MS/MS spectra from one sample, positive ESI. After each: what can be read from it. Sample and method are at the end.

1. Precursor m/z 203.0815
185.0708 | 999 = C11H9N2O+
203.0818 | 541 = precursor
186.0745 | 203
82.0288 | 117 = C4H4NO+
77.0382 | 107 = C6H5+
140.0506 | 64 = C10H6N+
145.0518 | 53
118.0545 | 52
84.9594 | 51
130.0642 | 42
130.0394 | 35
116.9551 | 33
94.0273 | 29
159.0584 | 29
Annotation: Tentatively Vasicinone, O=c1c2ccccc2nc2n1CCC2O (C11H10N2O2, [M+H]+). A better scan would help confirm this. RT = 752 s.
Ranked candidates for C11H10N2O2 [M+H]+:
  54% Vasicinone, O=c1c2ccccc2nc2n1CCC2O
  46% none of these

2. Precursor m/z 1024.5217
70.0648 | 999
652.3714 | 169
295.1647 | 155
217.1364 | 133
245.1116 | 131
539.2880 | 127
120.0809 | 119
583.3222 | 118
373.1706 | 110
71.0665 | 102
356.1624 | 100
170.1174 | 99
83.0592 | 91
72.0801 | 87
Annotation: By mass alone: 120.0809 C8H10N+, 72.0801 C4H10N+, 70.0648 C4H8N+. Commonly read as 70.0648 (proline immonium), though other structures fit. RT = 753 s

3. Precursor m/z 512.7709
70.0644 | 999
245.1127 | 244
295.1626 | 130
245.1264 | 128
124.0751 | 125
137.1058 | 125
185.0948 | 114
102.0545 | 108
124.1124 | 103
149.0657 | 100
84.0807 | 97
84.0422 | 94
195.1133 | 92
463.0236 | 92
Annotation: By mass alone: 124.1124 C8H14N+, 102.0545 C4H8NO2+, 84.0807 C5H10N+. RT = 754 s

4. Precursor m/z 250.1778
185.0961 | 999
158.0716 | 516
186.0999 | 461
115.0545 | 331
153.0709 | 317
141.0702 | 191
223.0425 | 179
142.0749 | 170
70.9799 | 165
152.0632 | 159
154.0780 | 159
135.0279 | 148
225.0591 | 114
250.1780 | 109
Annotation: Composition C13H25NNaO2+; not identified further. Another ion of the same compound would help confirm this. Much of the strong signal is not assigned to this ion. RT = 756 s

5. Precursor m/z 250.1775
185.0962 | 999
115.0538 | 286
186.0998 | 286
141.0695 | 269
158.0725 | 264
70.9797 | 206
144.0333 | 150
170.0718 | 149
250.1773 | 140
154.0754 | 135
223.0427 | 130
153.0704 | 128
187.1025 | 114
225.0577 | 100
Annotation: Composition C13H25NNaO2+; not identified further. Another ion of the same compound would help confirm this. Much of the strong signal is not assigned to this ion. RT = 757 s

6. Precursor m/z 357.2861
357.2867 | 999 = precursor
70.0647 | 771 = C4H8N+
175.1187 | 494 = C6H15N4O2+
158.0938 | 476
116.0712 | 248 = C5H10NO2+
60.0548 | 193
112.0870 | 190 = C5H10N3+
57.0691 | 164 = C4H9+
298.2400 | 154
340.2629 | 134
72.0798 | 131
115.0859 | 126 = C5H11N2O+
113.0725 | 112
185.0971 | 104 = C13H13O+
Annotation: Tentatively Arg-C12:0, CCCCCCCCCCCC(=O)NC(CCCNC(=N)N)C(=O)O or a related isomer (C18H36N4O3, [M+H]+). Likely class: Carboxylic acids and derivatives. RT = 757 s.
Ranked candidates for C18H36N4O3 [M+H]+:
  63% Arg-C12:0, CCCCCCCCCCCC(=O)NC(CCCNC(=N)N)C(=O)O
  3% CCCCCCCCCCCC(=O)NC(=N)NCCCC(N)C(=O)O (in silico)
  34% none of these

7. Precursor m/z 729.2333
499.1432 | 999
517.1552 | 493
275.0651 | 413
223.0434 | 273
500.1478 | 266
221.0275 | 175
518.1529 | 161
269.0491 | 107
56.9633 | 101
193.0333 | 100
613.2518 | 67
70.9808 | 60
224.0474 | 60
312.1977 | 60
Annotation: Unassigned. RT = 757 s

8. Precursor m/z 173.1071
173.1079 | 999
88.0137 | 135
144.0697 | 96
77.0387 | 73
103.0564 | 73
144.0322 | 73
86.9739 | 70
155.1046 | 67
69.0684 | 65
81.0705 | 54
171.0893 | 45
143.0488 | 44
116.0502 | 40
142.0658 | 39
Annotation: Composition C11H13N2+; not identified further. A better scan would help confirm this. RT = 758 s

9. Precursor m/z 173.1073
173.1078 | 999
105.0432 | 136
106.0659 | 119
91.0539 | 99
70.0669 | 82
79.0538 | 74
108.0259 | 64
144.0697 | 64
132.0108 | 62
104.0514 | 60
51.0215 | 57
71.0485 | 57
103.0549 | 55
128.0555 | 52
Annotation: Best ion formula, uncertain: C11H13N2+. RT = 759 s

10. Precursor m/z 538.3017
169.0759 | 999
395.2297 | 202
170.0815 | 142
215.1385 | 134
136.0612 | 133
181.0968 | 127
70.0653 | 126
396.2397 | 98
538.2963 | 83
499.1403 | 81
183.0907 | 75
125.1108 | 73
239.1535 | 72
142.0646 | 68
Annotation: By mass alone: 142.0646 C10H8N+, 70.0653 C4H8N+. RT = 759 s

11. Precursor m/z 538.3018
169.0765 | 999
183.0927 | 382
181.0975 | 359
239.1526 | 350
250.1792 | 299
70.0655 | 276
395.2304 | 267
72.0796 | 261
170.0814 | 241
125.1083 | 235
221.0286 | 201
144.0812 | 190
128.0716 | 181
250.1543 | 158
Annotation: By mass alone: 144.0812 C10H10N+, 128.0716 C6H10NO2+, 125.1083 C7H13N2+, 70.0655 C4H8N+. Commonly read as 70.0655 (proline immonium), though other structures fit. RT = 760 s

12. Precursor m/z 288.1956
270.1850 | 999 = C18H24NO+
159.0682 | 400 = C10H9NO+•
288.1957 | 276 = precursor
172.0759 | 230 = C11H10NO+
130.0653 | 188 = C9H8N+
184.0753 | 183
271.1893 | 143
160.0741 | 139
198.0923 | 86
186.0928 | 78
183.0685 | 57
158.0614 | 56
145.0526 | 49
199.0943 | 49
Annotation: Composition C18H26NO2+; not identified further. A better scan would help confirm this. RT = 761 s

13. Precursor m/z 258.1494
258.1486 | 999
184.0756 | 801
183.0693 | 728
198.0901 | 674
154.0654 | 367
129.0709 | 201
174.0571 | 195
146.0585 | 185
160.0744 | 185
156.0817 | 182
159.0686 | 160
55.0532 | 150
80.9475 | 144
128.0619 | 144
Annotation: By mass alone: 156.0817 C11H10N+, 129.0709 C10H9+. RT = 762 s

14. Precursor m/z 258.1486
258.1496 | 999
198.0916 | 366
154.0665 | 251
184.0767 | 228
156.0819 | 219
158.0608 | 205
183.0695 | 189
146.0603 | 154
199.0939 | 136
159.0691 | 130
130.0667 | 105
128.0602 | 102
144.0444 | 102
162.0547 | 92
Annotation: Unassigned. RT = 763 s

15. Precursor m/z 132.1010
86.0961 | 999 = C5H12N+
87.0992 | 402
62.9801 | 132
78.0464 | 132 = C6H6+•
90.9903 | 114
118.9824 | 69
132.1013 | 69 = precursor
Annotation: Ion C6H14NO2+, likely [M+H]+ of C6H13NO2; structure open. Likely class: Carboxylic acids and derivatives. A better scan would help confirm this. RT = 763 s.
Ranked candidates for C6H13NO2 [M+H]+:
  27% Leucine, CC(C)CC(N)C(=O)O
  4% Isoleucine, CCC(C)C(N)C(=O)O
  69% none of these

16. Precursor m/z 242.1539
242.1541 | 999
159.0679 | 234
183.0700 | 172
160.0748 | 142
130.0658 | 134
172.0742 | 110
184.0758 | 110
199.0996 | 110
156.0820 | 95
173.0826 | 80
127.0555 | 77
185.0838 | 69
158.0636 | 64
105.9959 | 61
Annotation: By mass alone: 130.0658 C9H8N+. Commonly read as 130.0658 (indole methylene), though other structures fit. RT = 764 s

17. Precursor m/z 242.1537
242.1541 | 999 = precursor
130.0649 | 346 = C9H8N+
159.0673 | 331 = C10H9NO+•
183.0660 | 110
168.0797 | 85
158.0580 | 81
184.0758 | 79 = C12H10NO+
167.0716 | 78
172.0762 | 72 = C11H10NO+
120.0451 | 66 = C7H6NO+
105.0350 | 59
170.0632 | 56
111.1067 | 55
154.0644 | 53 = C11H8N+
Annotation: Composition C16H20NO+; not identified further. A better scan would help confirm this. RT = 764 s

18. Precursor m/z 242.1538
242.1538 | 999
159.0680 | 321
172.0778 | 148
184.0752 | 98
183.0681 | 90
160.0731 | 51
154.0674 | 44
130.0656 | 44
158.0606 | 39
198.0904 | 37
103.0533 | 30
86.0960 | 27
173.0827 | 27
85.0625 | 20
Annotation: By mass alone: 130.0656 C9H8N+. RT = 765 s

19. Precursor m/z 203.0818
185.0708 | 999 = C11H9N2O+
203.0820 | 452 = precursor
130.0415 | 262 = C9H6O+•
84.9582 | 98
186.0771 | 93
105.0464 | 91
145.0397 | 76 = C8H5N2O+
130.0641 | 74
156.0699 | 72
55.0541 | 70 = C4H7+
184.0872 | 70
184.9056 | 65
128.0502 | 63 = C9H6N+
104.0499 | 62 = C7H6N+
Annotation: Tentatively Vasicinone, O=c1c2ccccc2nc2n1CCC2O (C11H10N2O2, [M+H]+). Likely class: Diazanaphthalenes. RT = 765 s.
Ranked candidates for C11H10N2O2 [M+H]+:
  58% Vasicinone, O=c1c2ccccc2nc2n1CCC2O
  42% none of these

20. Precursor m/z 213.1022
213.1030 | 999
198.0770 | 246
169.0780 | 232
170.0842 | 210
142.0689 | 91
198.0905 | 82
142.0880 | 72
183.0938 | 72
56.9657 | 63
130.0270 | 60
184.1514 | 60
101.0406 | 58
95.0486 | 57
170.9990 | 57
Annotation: Composition C13H13N2O+; not identified further. RT = 765 s

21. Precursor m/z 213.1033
213.1021 | 999 = precursor
170.0836 | 641 = C11H10N2+•
169.0758 | 456 = C11H9N2+
198.0788 | 221 = C12H10N2O+•
116.0621 | 131 = C9H8+•
144.0818 | 129 = C10H10N+
121.1029 | 126
168.0692 | 123 = C11H8N2+•
194.0798 | 118
131.0365 | 115 = C8H5NO+•
195.0591 | 109
93.0561 | 106
134.0750 | 104
199.0850 | 104
Annotation: [M+H]+ of C13H12N2O, probably Harmine, COc1ccc2c(c1)[nH]c1c(C)nccc12. A better scan would help confirm this. RT = 766 s.
Ranked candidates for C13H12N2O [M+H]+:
  76% Harmine, COc1ccc2c(c1)[nH]c1c(C)nccc12
  24% none of these

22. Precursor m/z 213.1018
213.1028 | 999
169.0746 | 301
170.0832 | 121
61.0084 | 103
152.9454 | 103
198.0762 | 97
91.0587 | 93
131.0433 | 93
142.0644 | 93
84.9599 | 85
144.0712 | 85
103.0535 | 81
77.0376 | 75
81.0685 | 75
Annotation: Ion C13H13N2O+, likely [M+H]+ of C13H12N2O; structure open. RT = 767 s

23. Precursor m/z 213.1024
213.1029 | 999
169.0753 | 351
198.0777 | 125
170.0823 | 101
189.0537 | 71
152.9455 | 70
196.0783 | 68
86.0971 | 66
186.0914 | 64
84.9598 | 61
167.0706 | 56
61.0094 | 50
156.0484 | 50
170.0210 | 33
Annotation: Ion C13H13N2O+, likely [M+H]+ of C13H12N2O; structure open. RT = 768 s

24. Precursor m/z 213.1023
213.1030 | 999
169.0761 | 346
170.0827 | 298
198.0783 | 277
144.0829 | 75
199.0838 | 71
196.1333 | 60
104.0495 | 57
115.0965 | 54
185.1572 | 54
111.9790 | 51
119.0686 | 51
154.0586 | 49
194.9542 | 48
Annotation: Composition C13H13N2O+; not identified further. A better scan would help confirm this. RT = 772 s

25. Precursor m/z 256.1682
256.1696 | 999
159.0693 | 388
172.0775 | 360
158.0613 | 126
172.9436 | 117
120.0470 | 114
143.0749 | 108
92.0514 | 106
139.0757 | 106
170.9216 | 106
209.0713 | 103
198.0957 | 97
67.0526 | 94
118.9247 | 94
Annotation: Best ion formula, uncertain: C17H22NO+. A better scan would help confirm this. RT = 773 s

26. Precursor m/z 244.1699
244.1686 | 999 = precursor
172.0755 | 464 = C11H10NO+
159.0680 | 381 = C10H9NO+•
130.0664 | 169
158.0596 | 149 = C10H8NO+
108.0438 | 145 = C6H6NO+
120.9931 | 105
92.0625 | 94 = C7H8+•
97.1004 | 81 = C7H13+
55.0168 | 79
121.0981 | 77
186.0921 | 75 = C12H12NO+
55.0532 | 72
135.1200 | 72
Annotation: Tentatively HHQ, CCCCCCCc1cc(=O)c2ccccc2[nH]1 or a related isomer (C16H21NO, [M+H]+). Likely class: Quinolines and derivatives. RT = 773 s.
Ranked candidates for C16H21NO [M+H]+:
  36% HHQ, CCCCCCCc1cc(=O)c2ccccc2[nH]1
  5% 2-(5-methylhexyl)-1H-quinolin-4-one, CC(C)CCCCc1cc(=O)c2ccccc2[nH]1
  59% none of these

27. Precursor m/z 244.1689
244.1696 | 999 = precursor
172.0761 | 212 = C11H10NO+
159.0672 | 131 = C10H9NO+•
130.0649 | 94 = C9H8N+
158.0596 | 63 = C10H8NO+
160.0716 | 56
145.0526 | 36 = C9H7NO+•
173.0779 | 36
120.0819 | 30 = C8H10N+
144.0446 | 28 = C9H6NO+
131.0705 | 24
70.0637 | 23
177.0422 | 22
115.9626 | 21
Annotation: Ion C16H22NO+, likely [M+H]+ of C16H21NO; structure open. Likely class: Quinolines and derivatives. A better scan would help confirm this. RT = 774 s.
Ranked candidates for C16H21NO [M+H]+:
  26% HHQ, CCCCCCCc1cc(=O)c2ccccc2[nH]1
  6% 2-(5-methylhexyl)-1H-quinolin-4-one, CC(C)CCCCc1cc(=O)c2ccccc2[nH]1
  68% none of these

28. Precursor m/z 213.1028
169.0759 | 999 = C11H9N2+
213.1029 | 935 = precursor
198.0766 | 173
170.0815 | 148
70.0631 | 109
141.0707 | 103 = C11H9+
135.1145 | 98
140.0505 | 88 = C10H6N+
128.0487 | 86 = C9H6N+
144.0811 | 83 = C10H10N+
88.0391 | 81
156.0879 | 71
81.0688 | 68
144.0696 | 68
Annotation: Ion C13H13N2O+, likely [M+H]+ of C13H12N2O; structure open. RT = 774 s.
Ranked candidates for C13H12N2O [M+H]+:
  39% Harmine, COc1ccc2c(c1)[nH]c1c(C)nccc12
  11% 6-Methoxyharman, COc1ccc2[nH]c3c(C)nccc3c2c1
  8% 7-methoxy-1-methyl-5H-pyrido[4,3-b]indole, COc1ccc2c(c1)[nH]c1ccnc(C)c12
  42% none of these

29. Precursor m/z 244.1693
244.1697 | 999 = precursor
172.0755 | 325 = C11H10NO+ from *CCc1cc(=O)c2ccccc2[nH]1
159.0688 | 246 = C10H9NO+•
130.0650 | 94 = C9H8N+
120.0450 | 56 = C7H6NO+
68.0120 | 49
160.0719 | 32
69.0697 | 32 = C5H9+
158.0606 | 31 = C10H8NO+ from *Cc1cc(=O)c2ccccc2[nH]1
70.0644 | 26 = C4H8N+
144.0432 | 22
154.0739 | 18
81.0702 | 17 = C6H9+
86.0955 | 17
Annotation: [M+H]+ of C16H21NO, probably HHQ, CCCCCCCc1cc(=O)c2ccccc2[nH]1. Likely class: Quinolines and derivatives. RT = 774 s.
Ranked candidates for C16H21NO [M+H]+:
  83% HHQ, CCCCCCCc1cc(=O)c2ccccc2[nH]1
  17% none of these

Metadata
Source: Pseudomonas aeruginosa
Acquired on: timsTOF Pro
Study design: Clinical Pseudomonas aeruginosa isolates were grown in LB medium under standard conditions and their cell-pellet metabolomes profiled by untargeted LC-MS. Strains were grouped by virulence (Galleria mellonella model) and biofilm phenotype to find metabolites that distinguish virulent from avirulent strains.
Time: grown to OD600 about 2
Method: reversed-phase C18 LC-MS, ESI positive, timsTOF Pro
Strain: isolate F2224
Medium: LB medium
Material: bacterial cell pellet
Extract: methanol
Project: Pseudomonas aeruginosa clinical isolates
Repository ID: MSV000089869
